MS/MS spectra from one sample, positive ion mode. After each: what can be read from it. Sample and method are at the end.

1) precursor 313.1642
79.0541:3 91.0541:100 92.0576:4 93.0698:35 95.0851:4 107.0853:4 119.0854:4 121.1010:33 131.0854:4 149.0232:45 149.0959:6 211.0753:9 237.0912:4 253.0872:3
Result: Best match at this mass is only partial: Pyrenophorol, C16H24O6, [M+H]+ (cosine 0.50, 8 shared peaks). Retention 601 s.

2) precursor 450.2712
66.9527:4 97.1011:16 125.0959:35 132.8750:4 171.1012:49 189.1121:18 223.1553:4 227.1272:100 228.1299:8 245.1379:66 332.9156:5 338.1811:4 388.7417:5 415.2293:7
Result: Fragments with one fitting formula: 97.1011 C7H13+. Retention 608 s.

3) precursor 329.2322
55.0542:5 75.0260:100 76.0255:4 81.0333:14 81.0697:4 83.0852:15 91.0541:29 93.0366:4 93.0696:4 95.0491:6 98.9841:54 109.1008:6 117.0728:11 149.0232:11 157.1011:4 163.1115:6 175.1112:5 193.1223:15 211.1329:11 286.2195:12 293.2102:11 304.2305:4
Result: Fragments with one fitting formula: 83.0852 C6H11+, 55.0542 C4H7+. Retention 610 s.

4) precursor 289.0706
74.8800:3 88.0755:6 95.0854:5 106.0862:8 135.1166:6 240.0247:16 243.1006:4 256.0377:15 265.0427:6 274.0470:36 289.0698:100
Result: Fragments with one fitting formula: 106.0862 C4H12NO2+, 88.0755 C4H10NO+. Retention 631 s.

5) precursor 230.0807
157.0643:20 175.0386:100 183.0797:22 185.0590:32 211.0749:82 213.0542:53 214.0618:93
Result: Not annotated. Retention 633 s.

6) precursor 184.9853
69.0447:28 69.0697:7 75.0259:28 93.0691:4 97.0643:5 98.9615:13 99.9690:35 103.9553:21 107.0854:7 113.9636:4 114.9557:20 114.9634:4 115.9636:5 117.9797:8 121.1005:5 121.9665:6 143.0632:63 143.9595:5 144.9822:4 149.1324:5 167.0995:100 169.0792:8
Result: No confident match or formula. Retention 638 s.

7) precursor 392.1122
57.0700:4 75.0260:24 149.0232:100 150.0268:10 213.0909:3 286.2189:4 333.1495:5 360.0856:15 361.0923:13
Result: Unassigned. Retention 658 s.

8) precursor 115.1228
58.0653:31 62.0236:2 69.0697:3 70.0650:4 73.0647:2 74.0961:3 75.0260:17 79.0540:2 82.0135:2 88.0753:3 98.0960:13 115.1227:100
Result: Possibly a dimer of the ion at 58.0653. Fragments with one fitting formula: 98.0960 C6H12N+, 74.0961 C4H12N+, 70.0650 C4H8N+, 69.0697 C5H9+, 58.0653 C3H8N+. Retention 850 s.

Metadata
Listed for the study as a whole: Bacteria, Fungi
MS platform: Q Exactive Plus
Method: reverse phase LC-MS/MS, Q Exactive Plus
Material: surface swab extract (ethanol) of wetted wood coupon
Extract: ethanol swab extract
Data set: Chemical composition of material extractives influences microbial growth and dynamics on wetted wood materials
Keywords: metabolomics, built environment, wood
